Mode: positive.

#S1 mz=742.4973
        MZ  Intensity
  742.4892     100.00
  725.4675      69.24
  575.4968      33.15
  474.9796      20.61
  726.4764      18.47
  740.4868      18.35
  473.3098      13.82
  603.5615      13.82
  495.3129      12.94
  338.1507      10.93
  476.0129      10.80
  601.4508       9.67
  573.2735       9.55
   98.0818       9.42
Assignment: Mass differences fit NH3 to 725.4675. Ranked ion formulas (unconfirmed): C42H68N3O8+, score 0.09. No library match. Retention 1470 s.

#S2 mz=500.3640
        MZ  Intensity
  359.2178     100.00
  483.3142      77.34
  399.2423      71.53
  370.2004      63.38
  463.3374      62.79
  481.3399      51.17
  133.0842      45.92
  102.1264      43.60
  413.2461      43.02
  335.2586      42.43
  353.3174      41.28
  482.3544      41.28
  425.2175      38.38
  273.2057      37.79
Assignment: Mass differences fit H2O to 482.3544. Fragments with one fitting formula: 102.1264 C6H16N+. Formula: undetermined. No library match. Retention 1460 s.

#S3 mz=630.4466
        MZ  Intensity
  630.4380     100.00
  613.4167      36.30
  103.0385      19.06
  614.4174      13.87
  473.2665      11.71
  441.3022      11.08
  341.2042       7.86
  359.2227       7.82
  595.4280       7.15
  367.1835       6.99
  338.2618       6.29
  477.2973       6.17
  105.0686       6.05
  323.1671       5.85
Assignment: Mass differences fit NH3 to 613.4167. Fragments with one fitting formula: 103.0385 C4H7O3+. Ranked ion formulas (unconfirmed): C36H60N3O6+, score 0.18. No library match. Retention 1402 s.

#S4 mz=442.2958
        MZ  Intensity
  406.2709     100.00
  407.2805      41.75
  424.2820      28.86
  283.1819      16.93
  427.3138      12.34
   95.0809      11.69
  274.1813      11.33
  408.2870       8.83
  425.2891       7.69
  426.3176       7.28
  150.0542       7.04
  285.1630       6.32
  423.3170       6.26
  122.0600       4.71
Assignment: Mass differences fit H2O to 424.2820, 2 H2O to 406.2709. Best ion formula, uncertain: C27H40NO4+. (p = 0.58). Retention 1406 s.

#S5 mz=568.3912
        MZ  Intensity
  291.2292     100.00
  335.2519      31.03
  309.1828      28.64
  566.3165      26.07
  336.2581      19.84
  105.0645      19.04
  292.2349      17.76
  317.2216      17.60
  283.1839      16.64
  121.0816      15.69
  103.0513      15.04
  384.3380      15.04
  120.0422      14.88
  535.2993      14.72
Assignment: Fragments with one fitting formula: 105.0645 C3H9N2O2+. Formula: undetermined. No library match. Retention 1471 s.

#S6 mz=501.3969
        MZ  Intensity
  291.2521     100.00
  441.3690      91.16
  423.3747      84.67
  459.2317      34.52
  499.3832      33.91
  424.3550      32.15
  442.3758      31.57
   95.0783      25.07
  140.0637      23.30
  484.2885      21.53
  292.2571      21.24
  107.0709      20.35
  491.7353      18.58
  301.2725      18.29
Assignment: Best ion formula, uncertain: C32H53O4+. Some main peaks are unassigned, so the spectrum may be mixed. Retention 1400 s.

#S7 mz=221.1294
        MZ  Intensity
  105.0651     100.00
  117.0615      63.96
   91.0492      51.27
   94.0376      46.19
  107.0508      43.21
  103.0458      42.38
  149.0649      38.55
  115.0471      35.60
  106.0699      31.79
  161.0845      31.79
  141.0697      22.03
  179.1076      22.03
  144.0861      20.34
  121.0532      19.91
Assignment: Best ion formula, uncertain: C12H17N2O2+. Some main peaks are unassigned, so the spectrum may be mixed. Retention 1411 s.

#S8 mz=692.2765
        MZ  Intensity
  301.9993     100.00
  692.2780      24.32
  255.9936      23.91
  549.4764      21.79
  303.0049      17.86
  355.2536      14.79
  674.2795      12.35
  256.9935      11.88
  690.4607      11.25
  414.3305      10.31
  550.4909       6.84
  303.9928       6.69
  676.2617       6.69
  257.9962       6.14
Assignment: Ranked ion formulas (unconfirmed): C30H46NO17+, score 0.16. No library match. Retention 1430 s.

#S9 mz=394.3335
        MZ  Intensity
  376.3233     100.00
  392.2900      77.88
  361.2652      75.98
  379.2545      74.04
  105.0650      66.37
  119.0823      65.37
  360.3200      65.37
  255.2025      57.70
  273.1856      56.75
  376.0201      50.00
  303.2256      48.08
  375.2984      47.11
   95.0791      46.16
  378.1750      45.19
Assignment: Mass differences fit H2O to 376.3233. Best ion formula, uncertain: C24H44NO3+. Retention 1478 s.

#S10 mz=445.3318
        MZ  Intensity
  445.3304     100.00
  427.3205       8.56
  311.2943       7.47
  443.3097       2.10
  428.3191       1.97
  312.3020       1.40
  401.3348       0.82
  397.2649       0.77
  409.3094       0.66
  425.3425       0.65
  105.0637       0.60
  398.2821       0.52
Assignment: Mass differences fit H2O to 427.3205. Best ion formula, uncertain: C28H45O4+. (p = 0.85). Retention 1435 s.

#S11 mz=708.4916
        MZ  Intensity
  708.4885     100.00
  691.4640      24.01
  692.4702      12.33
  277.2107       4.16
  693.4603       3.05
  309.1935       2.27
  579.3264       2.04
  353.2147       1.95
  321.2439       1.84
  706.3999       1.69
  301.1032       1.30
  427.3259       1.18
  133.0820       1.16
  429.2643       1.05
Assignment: Mass differences fit NH3 to 691.4640. Best ion formula, uncertain: C36H70NO12+. (p = 0.67). Retention 1412 s.
Candidates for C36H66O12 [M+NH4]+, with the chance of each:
Octoxynol-11, CC(C)(C)CC(C)(C)c1ccc(OCCOCCOCCOCCOCCOCCOCCOCCOCCOCCOCCO)cc1 (30%)
CCCCCCCCc1ccc(OCCOCCOCCOCCOCCOCCOCCOCCOCCOCCOCCO)cc1 (25%)
other (45%)

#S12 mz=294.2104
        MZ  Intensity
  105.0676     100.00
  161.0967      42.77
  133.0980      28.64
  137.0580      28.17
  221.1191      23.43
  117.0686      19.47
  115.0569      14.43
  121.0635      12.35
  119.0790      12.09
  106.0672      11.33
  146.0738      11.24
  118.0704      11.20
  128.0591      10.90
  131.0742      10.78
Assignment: Best ion formula, uncertain: C17H28NO3+. This scan alone may not settle the call. Some main peaks are unassigned, so the spectrum may be mixed. Retention 1412 s.

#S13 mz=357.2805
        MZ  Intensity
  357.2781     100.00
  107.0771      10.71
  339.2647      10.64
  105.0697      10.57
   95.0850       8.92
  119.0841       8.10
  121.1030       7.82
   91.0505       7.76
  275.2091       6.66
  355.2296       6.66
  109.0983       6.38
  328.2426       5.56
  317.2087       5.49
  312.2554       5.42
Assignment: Fragments with one fitting formula: 121.1030 C9H13+. Formula: undetermined. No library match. Retention 1462 s.

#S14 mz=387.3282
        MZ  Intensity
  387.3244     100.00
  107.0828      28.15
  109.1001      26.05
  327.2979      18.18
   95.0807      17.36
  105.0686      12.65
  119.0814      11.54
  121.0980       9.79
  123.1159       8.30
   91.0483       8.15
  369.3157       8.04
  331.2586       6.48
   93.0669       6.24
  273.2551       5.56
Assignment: Mass differences fit H2O to 369.3157. Formula: undetermined. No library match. Retention 1436 s.

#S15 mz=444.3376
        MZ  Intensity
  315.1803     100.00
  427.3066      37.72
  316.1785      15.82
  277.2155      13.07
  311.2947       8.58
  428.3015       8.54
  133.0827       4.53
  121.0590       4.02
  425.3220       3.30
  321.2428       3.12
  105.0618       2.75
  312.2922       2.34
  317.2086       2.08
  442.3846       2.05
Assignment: Mass differences fit NH3 to 427.3066. Likely CC(C)(C)CC(C)(C)c1ccc(OCCOCCOCCOCCOCCO)cc1 (C24H42O6, [M+NH4]+). (p = 0.70). Retention 1442 s.
Candidates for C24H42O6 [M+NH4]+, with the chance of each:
CC(C)(C)CC(C)(C)c1ccc(OCCOCCOCCOCCOCCO)cc1 (70%)
CCCCCC(C)(C)c1ccc(OCCOCCOCCOCCOCCO)cc1 (3%)
other (27%)

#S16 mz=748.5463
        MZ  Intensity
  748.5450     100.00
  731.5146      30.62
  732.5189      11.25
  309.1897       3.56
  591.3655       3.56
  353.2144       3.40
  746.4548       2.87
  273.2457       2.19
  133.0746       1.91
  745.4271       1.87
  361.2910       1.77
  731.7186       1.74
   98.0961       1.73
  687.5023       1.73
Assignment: Mass differences fit NH3 to 731.5146. Fragments with one fitting formula: 98.0961 C6H12N+. Formula: undetermined. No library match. Retention 1383 s.

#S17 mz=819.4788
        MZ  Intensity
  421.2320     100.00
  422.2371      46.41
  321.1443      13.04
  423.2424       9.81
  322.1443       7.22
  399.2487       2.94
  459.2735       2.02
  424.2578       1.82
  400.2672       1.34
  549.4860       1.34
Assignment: Best ion formula, uncertain: C36H78NaO14P2+. (p = 0.82). Retention 1457 s.

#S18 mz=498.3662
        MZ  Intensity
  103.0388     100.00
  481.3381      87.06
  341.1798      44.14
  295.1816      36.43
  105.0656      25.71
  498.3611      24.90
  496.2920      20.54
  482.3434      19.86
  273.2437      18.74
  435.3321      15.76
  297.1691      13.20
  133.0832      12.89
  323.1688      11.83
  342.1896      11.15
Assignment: Mass differences fit NH3 to 481.3381. Fragments with one fitting formula: 103.0388 C4H7O3+. Formula: undetermined. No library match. Retention 1411 s.

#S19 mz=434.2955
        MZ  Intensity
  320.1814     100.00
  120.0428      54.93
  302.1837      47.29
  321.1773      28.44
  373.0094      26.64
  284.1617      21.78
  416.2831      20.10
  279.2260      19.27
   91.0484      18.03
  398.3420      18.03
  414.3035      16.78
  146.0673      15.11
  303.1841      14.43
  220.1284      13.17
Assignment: Mass differences fit H2O to 416.2831. Best ion formula, uncertain: C25H40NO5+. This scan alone may not settle the call. Some main peaks are unassigned, so the spectrum may be mixed. Retention 1448 s.

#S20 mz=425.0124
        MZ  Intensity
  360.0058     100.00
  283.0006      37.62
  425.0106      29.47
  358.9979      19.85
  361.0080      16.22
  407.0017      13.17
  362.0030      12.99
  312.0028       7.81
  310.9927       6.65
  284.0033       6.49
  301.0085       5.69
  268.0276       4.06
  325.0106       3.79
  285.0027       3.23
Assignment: Mass differences fit H2O to 407.0017. Ranked ion formulas (unconfirmed): C16H13N2O8S2+, score 0.32. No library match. Retention 1444 s.

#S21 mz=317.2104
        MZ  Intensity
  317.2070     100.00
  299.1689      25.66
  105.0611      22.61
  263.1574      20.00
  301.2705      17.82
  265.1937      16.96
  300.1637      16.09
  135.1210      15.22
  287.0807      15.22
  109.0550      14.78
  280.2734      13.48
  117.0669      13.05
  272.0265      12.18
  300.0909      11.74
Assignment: Best ion formula, uncertain: C18H30NaO3+. Another ion of the same compound would help confirm this. Some main peaks are unassigned, so the spectrum may be mixed. Retention 1425 s.

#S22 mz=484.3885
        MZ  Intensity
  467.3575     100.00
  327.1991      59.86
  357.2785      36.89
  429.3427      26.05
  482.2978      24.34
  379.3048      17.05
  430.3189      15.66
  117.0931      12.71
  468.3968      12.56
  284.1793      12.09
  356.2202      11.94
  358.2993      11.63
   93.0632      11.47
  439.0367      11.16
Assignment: Mass differences fit NH3 to 467.3575. The ion is C24H54NO8+. Likely class: Organooxygen compounds. This scan alone may not settle the call. (p = 0.92). Retention 1416 s.

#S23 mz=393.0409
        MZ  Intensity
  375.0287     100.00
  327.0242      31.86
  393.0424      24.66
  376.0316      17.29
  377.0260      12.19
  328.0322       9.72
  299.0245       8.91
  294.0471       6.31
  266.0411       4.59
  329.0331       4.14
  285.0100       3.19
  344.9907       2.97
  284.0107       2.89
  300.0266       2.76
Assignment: Mass differences fit H2O to 375.0287. Ranked ion formulas (unconfirmed): C13H11F2N2O10+, score 0.15. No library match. Retention 1464 s.

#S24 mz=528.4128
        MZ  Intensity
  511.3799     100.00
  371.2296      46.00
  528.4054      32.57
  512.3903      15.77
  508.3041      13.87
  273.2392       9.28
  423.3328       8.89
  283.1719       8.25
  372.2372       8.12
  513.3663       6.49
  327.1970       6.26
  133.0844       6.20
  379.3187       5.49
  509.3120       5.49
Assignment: Likely formula C26H54O9 ([M+NH4]+, ion C26H58NO9+). Likely class: Organooxygen compounds. This scan alone may not settle the call. (p = 0.93). Retention 1409 s.
Candidates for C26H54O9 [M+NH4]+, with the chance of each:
CCCCCCCCCCOCCOCCOCCOCCOCCOCCOCCOCCO (43%)
CC(C)CCCCCCCOCCOCCOCCOCCOCCOCCOCCOCCO (4%)
CCCCCC(CCC)COCCOCCOCCOCCOCCOCCOCCOCCO (4%)
other (49%)

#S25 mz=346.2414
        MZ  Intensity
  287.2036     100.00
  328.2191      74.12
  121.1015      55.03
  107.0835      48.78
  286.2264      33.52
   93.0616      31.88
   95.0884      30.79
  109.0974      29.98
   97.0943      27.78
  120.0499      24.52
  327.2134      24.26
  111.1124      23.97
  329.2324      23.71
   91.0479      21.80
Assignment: Fragments with one fitting formula: 121.1015 C9H13+. Formula: undetermined. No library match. Retention 1426 s.

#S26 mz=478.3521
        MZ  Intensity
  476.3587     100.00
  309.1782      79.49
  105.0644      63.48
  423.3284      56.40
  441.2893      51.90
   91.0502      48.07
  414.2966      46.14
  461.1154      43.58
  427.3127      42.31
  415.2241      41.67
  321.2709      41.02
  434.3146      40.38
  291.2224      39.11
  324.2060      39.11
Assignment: Fragments with one fitting formula: 105.0644 C3H9N2O2+. Formula: undetermined. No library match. Retention 1465 s.

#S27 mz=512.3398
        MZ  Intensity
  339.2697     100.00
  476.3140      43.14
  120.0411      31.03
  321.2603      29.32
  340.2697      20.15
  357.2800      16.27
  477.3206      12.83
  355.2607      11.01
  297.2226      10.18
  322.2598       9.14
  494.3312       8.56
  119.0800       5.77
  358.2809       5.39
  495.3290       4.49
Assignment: Mass differences fit 2 H2O to 476.3140. Likely formula C31H45NO5 ([M+H]+, ion C31H46NO5+). Likely class: Steroids and steroid derivatives. (p = 0.80). Retention 1441 s.
Candidates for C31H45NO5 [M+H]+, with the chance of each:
CC(CCC(=O)Nc1ccc2c(c1)OCO2)C1CCC2C3C(O)CC4CC(O)CCC4(C)C3CCC12C (11%)
CC(CCC(=O)Nc1ccc(C(=O)O)cc1)C1CCC2C3C(O)CC4CC(O)CCC4(C)C3CCC12C (7%)
CC(CCC(=O)Nc1ccc(C(=O)O)cc1)C1CCC2C3CCC4CC(O)CCC4(C)C3CC(O)C12C (in silico) (4%)
CC(CCC(=O)OC1Nc2ccccc2O1)C1CCC2C3CCC4CC(O)CCC4(C)C3CC(O)C12C (3%)
other (75%)

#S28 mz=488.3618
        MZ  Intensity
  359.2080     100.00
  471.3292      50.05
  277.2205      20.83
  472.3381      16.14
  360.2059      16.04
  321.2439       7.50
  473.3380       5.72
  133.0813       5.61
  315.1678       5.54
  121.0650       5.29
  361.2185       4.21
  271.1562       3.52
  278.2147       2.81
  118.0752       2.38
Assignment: Likely CC(C)(C)CC(C)(C)c1ccc(OCCOCCOCCOCCOCCOCCO)cc1 (C26H46O7, [M+NH4]+). Likely class: Benzene and substituted derivatives. (p = 0.72). Retention 1438 s.
Candidates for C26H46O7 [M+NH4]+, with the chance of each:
CC(C)(C)CC(C)(C)c1ccc(OCCOCCOCCOCCOCCOCCO)cc1 (72%)
other (28%)

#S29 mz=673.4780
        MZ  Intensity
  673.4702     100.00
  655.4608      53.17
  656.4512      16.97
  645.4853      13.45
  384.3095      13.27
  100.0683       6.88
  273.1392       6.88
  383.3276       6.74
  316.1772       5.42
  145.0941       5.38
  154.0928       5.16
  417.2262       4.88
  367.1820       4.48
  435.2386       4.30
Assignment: Mass differences fit NH3 to 656.4512, H2O to 655.4608, CO to 645.4853. Ranked ion formulas (unconfirmed): C34H65N4O9+, score 0.40. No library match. Retention 1420 s.

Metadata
Listed for the study as a whole: Salinispora, Pseudomonas stutzeri, Pseudomonas plecoglossicida, Bacillus velezensis
Mass spectrometer: micrOTOF-Q II
Preparation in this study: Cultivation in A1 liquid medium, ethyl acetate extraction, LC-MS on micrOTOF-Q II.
Sample: extract: ethyl acetate; material: culture extract; medium: A1 liquid medium
Project: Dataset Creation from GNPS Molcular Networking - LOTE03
Tags: Marine, Bacteria
